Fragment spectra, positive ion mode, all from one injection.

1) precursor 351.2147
strong (>30%): 351.214 [C18H32NaO5+ precursor]
medium (5-30%): 81.070 [C6H9+] 95.086 [C7H11+] 107.086 [C8H11+] 109.101 [C8H13+] 121.101 [C9H13+] 133.102 [C10H13+] 266.185 319.191 319.228
Call: Ion C18H32NaO5+, likely [M+Na]+ of C18H32O5; structure open. This ion alone may not settle the call. Confidence 0.82. Retention time: 10.0 min.

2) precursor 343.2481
strong (>30%): 129.055 [C6H9O3+] 241.122 311.164
medium (5-30%): 81.070 [C6H9+] 95.086 [C7H11+] 101.060 [C5H9O2+] 109.101 [C8H13+] 135.117 [C10H15+] 163.075 [C10H11O2+] 215.180 [C16H23+]
Call: Ion C19H35O5+, likely [M+H]+ of C19H34O5; structure open. This scan alone may not settle the call. Confidence 0.78. Retention time: 10.1 min.

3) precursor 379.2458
strong (>30%): 149.024 379.246 [C20H36NaO5+ precursor]
medium (5-30%): 81.070 [C6H9+] 95.086 [C7H11+] 109.101 [C8H13+] 121.101 [C9H13+] 123.081 [C8H11O+] 129.018 [C5H5O4+] 243.158 [C11H24NaO4+] 244.163
Call: Best ion formula, uncertain: C20H36NaO5+. This ion alone may not settle the call. Confidence 0.82. Retention time: 10.2 min.

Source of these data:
Source given for the study: environmental samples
This injection: material: algae extract 15% in marine DOM; extract: PPL solid-phase extraction; method: laboratory 1
Dataset: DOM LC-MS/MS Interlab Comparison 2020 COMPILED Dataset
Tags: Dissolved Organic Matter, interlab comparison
